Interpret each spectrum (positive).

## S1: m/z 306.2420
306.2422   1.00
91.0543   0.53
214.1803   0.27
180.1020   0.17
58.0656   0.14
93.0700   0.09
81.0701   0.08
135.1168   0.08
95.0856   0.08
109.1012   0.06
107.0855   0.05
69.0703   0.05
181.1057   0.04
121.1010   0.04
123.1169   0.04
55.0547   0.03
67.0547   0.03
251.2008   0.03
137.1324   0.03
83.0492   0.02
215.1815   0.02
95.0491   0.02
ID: Formula candidates: C19H32NO2+, score 0.85. If C19H32NO2+: main product ions: 251.2008 C16H27O2+, 214.1803 C12H24NO2+, 180.1020 C10H14NO2+, 137.1324 C10H17+, 135.1168 C10H15+, 123.1169 C9H15+, 121.1010 C9H13+, 109.1012 C8H13+, 107.0855 C8H11+, 95.0856 C7H11+, 95.0491 C6H7O+, 93.0700 C7H9+, 91.0543 C7H7+, 83.0492 C5H7O+, 81.0701 C6H9+, 69.0703 C5H9+, 67.0547 C5H7+, 55.0547 C4H7+. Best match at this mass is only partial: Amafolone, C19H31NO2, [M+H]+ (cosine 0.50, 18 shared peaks). Retention time: 3.8 min.

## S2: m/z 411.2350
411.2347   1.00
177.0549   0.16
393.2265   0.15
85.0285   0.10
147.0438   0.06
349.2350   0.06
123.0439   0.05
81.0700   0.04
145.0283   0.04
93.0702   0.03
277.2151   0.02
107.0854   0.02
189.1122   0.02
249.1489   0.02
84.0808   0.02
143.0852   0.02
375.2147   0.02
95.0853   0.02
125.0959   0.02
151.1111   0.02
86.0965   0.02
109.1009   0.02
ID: Losses from the precursor: H2O to 393.2265, 2 H2O to 375.2147. Small ions: 143.0852 C11H11+, 109.1009 C8H13+, 107.0854 C8H11+, 95.0853 C7H11+, 93.0702 C7H9+, 86.0965 C5H12N+, 85.0285 C4H5O2+, 84.0808 C5H10N+, 81.0700 C6H9+. No formula scored well. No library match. Retention time: 3.8 min.

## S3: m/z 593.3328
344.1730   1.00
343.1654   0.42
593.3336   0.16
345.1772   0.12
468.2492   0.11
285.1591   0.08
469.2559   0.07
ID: C33H45N4O6+; most likely C33H44N4O6 as [M+H]+. No structure assigned. Retention time: 3.8 min.
Ranked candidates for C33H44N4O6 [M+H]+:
  CCC1=C(C)C(Cc2[nH]c(C=C3N=C(CC4NC(=O)C(C)C4CC)C(C)=C3CCC(=O)O)c(CCC(=O)O)c2C)NC1=O (in silico): 16%
  other: 84%
Annotated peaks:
  m/z 285.1591 C17H21N2O2+
  m/z 343.1654 C19H23N2O4+
  m/z 344.1730 C19H24N2O4+•
  m/z 468.2492 C26H34N3O5+
  m/z 593.3336 C33H45N4O6+ precursor

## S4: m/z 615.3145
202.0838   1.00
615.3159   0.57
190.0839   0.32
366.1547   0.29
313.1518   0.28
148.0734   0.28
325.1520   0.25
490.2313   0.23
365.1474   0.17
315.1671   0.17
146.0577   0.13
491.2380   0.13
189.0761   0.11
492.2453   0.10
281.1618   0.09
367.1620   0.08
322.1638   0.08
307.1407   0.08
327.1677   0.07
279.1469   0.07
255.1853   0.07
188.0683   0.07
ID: [M+Na]+ of C33H44N4O6; best candidate, uncertain: Urobilinogen, CCC1=C(C)C(Cc2[nH]c(Cc3[nH]c(CC4NC(=O)C(C)=C4CC)c(C)c3CCC(=O)O)c(CCC(=O)O)c2C)NC1=O. Retention time: 3.8 min.
Ranked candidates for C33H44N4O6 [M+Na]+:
  Urobilinogen, CCC1=C(C)C(Cc2[nH]c(Cc3[nH]c(CC4NC(=O)C(C)=C4CC)c(C)c3CCC(=O)O)c(CCC(=O)O)c2C)NC1=O: 64%
  CCC1=C(C)C(Cc2[nH]c(Cc3[nH]c(CC4NC(=O)C(CC)=C4C)c(C)c3CCC(=O)O)c(CCC(=O)O)c2C)NC1=O: 4%
  other: 32%
Annotated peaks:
  m/z 146.0577 C7H9NNaO+
  m/z 148.0734 C7H11NNaO+
  m/z 188.0683 C9H11NNaO2+
  m/z 189.0761 C8H13O5+
  m/z 190.0839 C9H13NNaO2+
  m/z 202.0838 C10H13NNaO2+
  m/z 255.1853 C17H23N2+
  m/z 490.2313 C26H33N3NaO5+
  m/z 491.2380 C26H34N3NaO5+•
  m/z 492.2453 C26H35N3NaO5+
  m/z 615.3159 C33H44N4NaO6+ precursor

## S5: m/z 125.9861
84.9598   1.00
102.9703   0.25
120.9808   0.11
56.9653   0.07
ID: Probably not a sample metabolite as such: calcium adduct ion, CaC3H4NO2+. Retention time: 3.8 min.

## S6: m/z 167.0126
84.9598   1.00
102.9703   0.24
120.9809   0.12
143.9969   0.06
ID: Reads as inorganic or metal-containing ion. Retention time: 3.8 min.

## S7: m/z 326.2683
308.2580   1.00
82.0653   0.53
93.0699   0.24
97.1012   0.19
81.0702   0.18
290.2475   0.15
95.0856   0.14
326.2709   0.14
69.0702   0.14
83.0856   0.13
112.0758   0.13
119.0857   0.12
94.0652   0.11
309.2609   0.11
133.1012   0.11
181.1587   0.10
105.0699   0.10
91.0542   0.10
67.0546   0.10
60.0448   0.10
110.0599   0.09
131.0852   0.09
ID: A weak lead: SPB 19:3;O3, C19H35NO3, [M+H]+. Retention time: 3.9 min.
Annotated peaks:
  m/z 60.0448 C2H6NO+
  m/z 67.0546 C5H7+
  m/z 69.0702 C5H9+
  m/z 81.0702 C6H9+
  m/z 82.0653 C5H8N+
  m/z 83.0856 C6H11+
  m/z 91.0542 C7H7+
  m/z 93.0699 C7H9+
  m/z 94.0652 C6H8N+
  m/z 95.0856 C7H11+
  m/z 97.1012 C7H13+
  m/z 105.0699 C8H9+
  m/z 110.0599 C6H8NO+
  m/z 112.0758 C6H10NO+
  m/z 119.0857 C9H11+
  m/z 131.0852 C10H11+
  m/z 133.1012 C10H13+
  m/z 181.1587 C12H21O+
  m/z 290.2475 C19H32NO+ (loss of 2 H2O)
  m/z 308.2580 C19H34NO2+ (loss of H2O)
  m/z 326.2709 C19H36NO3+ precursor

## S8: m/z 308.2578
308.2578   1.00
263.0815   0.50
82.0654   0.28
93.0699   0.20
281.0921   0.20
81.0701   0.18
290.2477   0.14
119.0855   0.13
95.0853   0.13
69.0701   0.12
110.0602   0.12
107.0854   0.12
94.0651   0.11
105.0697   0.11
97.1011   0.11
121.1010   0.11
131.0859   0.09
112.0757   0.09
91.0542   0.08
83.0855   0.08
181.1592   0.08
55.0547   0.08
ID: Ion formula C19H34NO2+; adduct and structure open. This scan alone may not settle the call. Retention time: 3.9 min.
Annotated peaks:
  m/z 55.0547 C4H7+
  m/z 69.0701 C5H9+
  m/z 81.0701 C6H9+
  m/z 83.0855 C6H11+
  m/z 91.0542 C7H7+
  m/z 93.0699 C7H9+
  m/z 95.0853 C7H11+
  m/z 97.1011 C7H13+
  m/z 105.0697 C8H9+
  m/z 107.0854 C8H11+
  m/z 119.0855 C9H11+
  m/z 121.1010 C9H13+
  m/z 131.0859 C10H11+
  m/z 181.1592 C12H21O+
  m/z 290.2477 C19H32NO+ (loss of H2O)
  m/z 308.2578 C19H34NO2+ precursor

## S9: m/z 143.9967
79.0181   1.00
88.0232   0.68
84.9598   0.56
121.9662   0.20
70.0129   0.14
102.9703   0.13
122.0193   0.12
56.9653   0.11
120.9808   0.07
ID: Reads as inorganic or metal-containing ion. This scan alone may not settle the call. Retention time: 3.9 min.

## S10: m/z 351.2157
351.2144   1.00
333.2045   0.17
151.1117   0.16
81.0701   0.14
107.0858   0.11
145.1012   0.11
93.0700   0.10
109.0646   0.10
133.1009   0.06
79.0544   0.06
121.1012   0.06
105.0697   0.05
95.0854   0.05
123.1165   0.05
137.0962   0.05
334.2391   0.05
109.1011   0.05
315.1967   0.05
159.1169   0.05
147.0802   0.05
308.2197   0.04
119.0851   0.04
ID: Losses from the precursor: H2O to 333.2045. Small ions: 159.1169 C12H15+, 145.1012 C11H13+, 133.1009 C10H13+, 123.1165 C9H15+, 121.1012 C9H13+, 119.0851 C9H11+, 109.1011 C8H13+, 107.0858 C8H11+, 105.0697 C8H9+, 95.0854 C7H11+, 93.0700 C7H9+, 81.0701 C6H9+, 79.0544 C6H7+. No formula scored well. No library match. Retention time: 3.9 min.

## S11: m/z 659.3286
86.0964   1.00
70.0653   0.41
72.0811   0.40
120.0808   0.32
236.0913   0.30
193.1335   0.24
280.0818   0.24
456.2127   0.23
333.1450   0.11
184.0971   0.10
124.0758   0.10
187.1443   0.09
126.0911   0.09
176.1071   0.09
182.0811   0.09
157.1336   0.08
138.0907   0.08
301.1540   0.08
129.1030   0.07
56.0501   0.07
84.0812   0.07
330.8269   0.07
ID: Small ions: 129.1030 C6H13N2O+, 120.0808 C8H10N+, 86.0964 C5H12N+, 84.0812 C5H10N+, 72.0811 C4H10N+, 70.0653 C4H8N+, 56.0501 C3H6N+. Commonly read as 120.0808 (phenylalanine immonium), 86.0964 (leucine or isoleucine immonium), 70.0653 (proline immonium), though other structures fit. No formula scored well. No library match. Retention time: 3.9 min.

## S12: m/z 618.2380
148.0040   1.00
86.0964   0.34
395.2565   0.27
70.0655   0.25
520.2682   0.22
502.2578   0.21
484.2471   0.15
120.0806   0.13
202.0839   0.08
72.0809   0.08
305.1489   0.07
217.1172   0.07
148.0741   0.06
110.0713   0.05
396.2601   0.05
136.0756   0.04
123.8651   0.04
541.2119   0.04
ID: [M+Na]+ of C26H45NO10S2; a weak lead is 3-Sulfocholyltaurine, CC(CCC(=O)NCCS(=O)(=O)O)C1CCC2C3C(O)CC4CC(OS(=O)(=O)O)CCC4(C)C3CC(O)C12C or something close to it. Retention time: 3.9 min.
Ranked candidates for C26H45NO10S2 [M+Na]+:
  CC(CCC(=O)NCCS(=O)(=O)O)C1CCC2C3C(OS(=O)(=O)O)CC4CC(O)CCC4(C)C3CC(O)C12C: 10%
  3-Sulfocholyltaurine, CC(CCC(=O)NCCS(=O)(=O)O)C1CCC2C3C(O)CC4CC(OS(=O)(=O)O)CCC4(C)C3CC(O)C12C: 9%
  CC(CCC(=O)NCCS(=O)(=O)O)C1CCC2C3C(OS(=O)(=O)O)C(O)C4CC(O)CCC4(C)C3CCC12C: 6%
  other: 75%
Annotated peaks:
  m/z 70.0655 C4H8N+
  m/z 72.0809 C4H10N+
  m/z 86.0964 C5H12N+
  m/z 120.0806 C8H10N+
  m/z 136.0756 C8H10NO+
  m/z 148.0741 C7H11NNaO+
  m/z 202.0839 C10H13NNaO2+

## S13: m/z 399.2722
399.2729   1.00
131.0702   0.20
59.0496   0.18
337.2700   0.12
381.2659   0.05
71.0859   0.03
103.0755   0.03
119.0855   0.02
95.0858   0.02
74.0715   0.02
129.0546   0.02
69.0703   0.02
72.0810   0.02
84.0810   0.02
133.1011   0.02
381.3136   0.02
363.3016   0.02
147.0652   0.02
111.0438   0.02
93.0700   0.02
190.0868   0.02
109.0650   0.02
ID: Small ions: 133.1011 C10H13+, 119.0855 C9H11+, 109.0650 C7H9O+, 103.0755 C5H11O2+, 95.0858 C7H11+, 93.0700 C7H9+, 84.0810 C5H10N+, 74.0715 C2H8N3+, 72.0810 C4H10N+, 71.0859 C5H11+, 69.0703 C5H9+, 59.0496 C3H7O+. No formula scored well. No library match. Retention time: 3.9 min.

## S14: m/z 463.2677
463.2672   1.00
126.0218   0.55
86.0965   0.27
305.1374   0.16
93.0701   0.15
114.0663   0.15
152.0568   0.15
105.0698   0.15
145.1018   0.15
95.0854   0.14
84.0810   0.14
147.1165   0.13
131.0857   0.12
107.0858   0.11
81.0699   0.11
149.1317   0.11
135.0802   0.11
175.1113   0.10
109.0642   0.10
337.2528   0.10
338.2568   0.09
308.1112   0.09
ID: Small ions: 147.1165 C11H15+, 145.1018 C11H13+, 131.0857 C10H11+, 107.0858 C8H11+, 105.0698 C8H9+, 95.0854 C7H11+, 93.0701 C7H9+, 86.0965 C5H12N+, 84.0810 C5H10N+, 81.0699 C6H9+. Commonly read as 86.0965 (leucine or isoleucine immonium), 84.0810 (lysine or pipecolate immonium), though other structures fit. No formula scored well. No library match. Retention time: 3.9 min.

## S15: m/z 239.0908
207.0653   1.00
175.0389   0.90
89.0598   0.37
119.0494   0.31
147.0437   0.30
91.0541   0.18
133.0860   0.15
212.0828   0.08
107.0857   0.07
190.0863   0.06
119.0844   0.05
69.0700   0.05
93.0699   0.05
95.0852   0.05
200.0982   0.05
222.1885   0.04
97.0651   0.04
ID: Likely Methyl sinapate, COC(=O)C=Cc1cc(OC)c(O)c(OC)c1 (C12H14O5, [M+H]+). Retention time: 3.9 min.
Ranked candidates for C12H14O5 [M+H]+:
  Methyl sinapate, COC(=O)C=Cc1cc(OC)c(O)c(OC)c1: 73%
  methyl 5-hydroxy-4-methoxy-2-(1-methoxyethenyl)benzoate, C=C(OC)c1cc(OC)c(O)cc1C(=O)OC: 7%
  other: 20%
Annotated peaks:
  m/z 69.0700 C5H9+
  m/z 89.0598 C4H9O2+
  m/z 91.0541 C7H7+ benzyl/tropylium
  m/z 93.0699 C7H9+
  m/z 95.0852 C7H11+
  m/z 97.0651 C6H9O+
  m/z 107.0857 C8H11+
  m/z 119.0494 C8H7O+
  m/z 147.0437 C9H7O2+ coumaroyl acylium
  m/z 175.0389 C10H7O3+ (loss of C2H8O2)
  m/z 207.0653 C11H11O4+ (loss of CH4O)

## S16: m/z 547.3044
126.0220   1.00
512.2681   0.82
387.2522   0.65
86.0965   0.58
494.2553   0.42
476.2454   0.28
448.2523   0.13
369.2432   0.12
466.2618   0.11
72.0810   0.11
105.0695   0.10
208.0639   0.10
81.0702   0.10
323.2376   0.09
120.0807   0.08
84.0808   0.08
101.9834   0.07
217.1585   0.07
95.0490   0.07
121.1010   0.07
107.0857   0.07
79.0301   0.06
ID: C26H47N2O8S+; most likely C26H43NO8S as [M+NH4]+. No structure assigned. Retention time: 3.9 min.
Annotated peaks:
  m/z 72.0810 C4H10N+
  m/z 79.0301 C4H3N2+
  m/z 81.0702 C6H9+
  m/z 84.0808 C5H10N+
  m/z 86.0965 C5H12N+
  m/z 95.0490 C6H7O+
  m/z 105.0695 C8H9+
  m/z 107.0857 C8H11+
  m/z 120.0807 C8H10N+
  m/z 121.1010 C9H13+
  m/z 126.0220 C2H8NO3S+
  m/z 208.0639 C7H14NO4S+
  m/z 217.1585 C15H21O+
  m/z 387.2522 C24H35O4+
  m/z 448.2523 C25H38NO4S+ (loss of CH9NO4)
  m/z 466.2618 C25H40NO5S+ (loss of CH7NO3)
  m/z 476.2454 C26H38NO5S+ (loss of H9NO3)
  m/z 494.2553 C26H40NO6S+ (loss of 2 H2O + NH3)
  m/z 512.2681 C26H42NO7S+ (loss of H2O + NH3)

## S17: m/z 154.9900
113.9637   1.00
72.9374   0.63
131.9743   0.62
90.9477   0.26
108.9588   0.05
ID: Reads as inorganic or metal-containing ion. Retention time: 3.9 min.

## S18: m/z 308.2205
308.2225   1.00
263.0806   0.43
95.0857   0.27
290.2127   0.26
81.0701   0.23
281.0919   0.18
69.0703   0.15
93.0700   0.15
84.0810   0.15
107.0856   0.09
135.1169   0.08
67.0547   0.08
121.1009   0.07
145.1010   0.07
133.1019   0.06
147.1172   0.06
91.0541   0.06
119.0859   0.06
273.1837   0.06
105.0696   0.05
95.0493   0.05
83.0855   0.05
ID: Ion formula C18H30NO3+; adduct and structure open. Retention time: 3.9 min.
Annotated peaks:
  m/z 67.0547 C5H7+
  m/z 69.0703 C5H9+
  m/z 81.0701 C6H9+
  m/z 83.0855 C6H11+
  m/z 91.0541 C7H7+
  m/z 93.0700 C7H9+
  m/z 95.0493 C6H7O+
  m/z 95.0857 C7H11+
  m/z 105.0696 C8H9+
  m/z 107.0856 C8H11+
  m/z 119.0859 C9H11+
  m/z 121.1009 C9H13+
  m/z 133.1019 C10H13+
  m/z 135.1169 C10H15+
  m/z 145.1010 C11H13+
  m/z 147.1172 C11H15+
  m/z 273.1837 C18H25O2+ (loss of H2O + NH3)
  m/z 290.2127 C18H28NO2+ (loss of H2O)
  m/z 308.2225 C18H30NO3+ precursor

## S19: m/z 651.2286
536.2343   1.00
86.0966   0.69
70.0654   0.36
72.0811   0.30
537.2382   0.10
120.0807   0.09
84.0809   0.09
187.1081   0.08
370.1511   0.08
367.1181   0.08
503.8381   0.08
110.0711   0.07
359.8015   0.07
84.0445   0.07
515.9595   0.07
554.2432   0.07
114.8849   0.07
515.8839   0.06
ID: Small ions: 120.0807 C8H10N+, 110.0711 C5H8N3+, 86.0966 C5H12N+, 84.0809 C5H10N+, 84.0445 C4H6NO+, 72.0811 C4H10N+, 70.0654 C4H8N+. Commonly read as 86.0966 (leucine or isoleucine immonium), 70.0654 (proline immonium), though other structures fit. No formula scored well. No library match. Retention time: 4.0 min.

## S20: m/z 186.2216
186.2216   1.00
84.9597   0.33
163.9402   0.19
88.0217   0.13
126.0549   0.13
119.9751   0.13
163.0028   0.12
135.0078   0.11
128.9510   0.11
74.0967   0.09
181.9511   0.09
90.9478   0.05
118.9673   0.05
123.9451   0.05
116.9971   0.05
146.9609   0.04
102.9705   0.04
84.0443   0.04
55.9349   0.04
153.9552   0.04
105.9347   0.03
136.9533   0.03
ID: Best ion formula, uncertain: C12H28N+. The call may need more than this one scan. Some main peaks are unassigned, so the spectrum may be mixed. Retention time: 4.0 min.

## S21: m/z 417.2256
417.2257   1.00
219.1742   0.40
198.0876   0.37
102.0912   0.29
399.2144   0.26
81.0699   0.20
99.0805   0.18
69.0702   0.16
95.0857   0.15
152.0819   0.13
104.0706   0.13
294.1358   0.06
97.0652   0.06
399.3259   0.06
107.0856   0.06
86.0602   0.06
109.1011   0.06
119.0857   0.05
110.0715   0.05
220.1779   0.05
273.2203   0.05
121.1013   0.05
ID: C22H34NaO6+; most likely C22H34O6 as [M+Na]+. No structure assigned. Retention time: 4.0 min.
Annotated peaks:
  m/z 69.0702 C5H9+
  m/z 81.0699 C6H9+
  m/z 95.0857 C7H11+
  m/z 97.0652 C6H9O+
  m/z 99.0805 C6H11O+
  m/z 107.0856 C8H11+
  m/z 109.1011 C8H13+
  m/z 119.0857 C9H11+
  m/z 121.1013 C9H13+
  m/z 219.1742 C15H23O+
  m/z 399.2144 C22H32NaO5+ (loss of H2O)
  m/z 417.2257 C22H34NaO6+ precursor

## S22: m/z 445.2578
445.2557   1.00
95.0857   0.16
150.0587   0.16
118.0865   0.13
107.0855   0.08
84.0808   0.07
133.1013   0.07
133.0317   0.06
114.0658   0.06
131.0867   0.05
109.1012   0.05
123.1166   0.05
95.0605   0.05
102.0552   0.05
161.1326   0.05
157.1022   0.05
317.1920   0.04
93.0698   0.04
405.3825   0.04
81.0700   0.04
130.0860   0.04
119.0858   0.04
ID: Small ions: 161.1326 C12H17+, 133.1013 C10H13+, 123.1166 C9H15+, 119.0858 C9H11+, 118.0865 C5H12NO2+, 114.0658 C4H8N3O+, 109.1012 C8H13+, 107.0855 C8H11+, 102.0552 C4H8NO2+, 95.0857 C7H11+, 95.0605 C5H7N2+, 93.0698 C7H9+, 84.0808 C5H10N+, 81.0700 C6H9+. Commonly read as 84.0808 (lysine or pipecolate immonium), though other structures fit. No formula scored well. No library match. Retention time: 4.0 min.
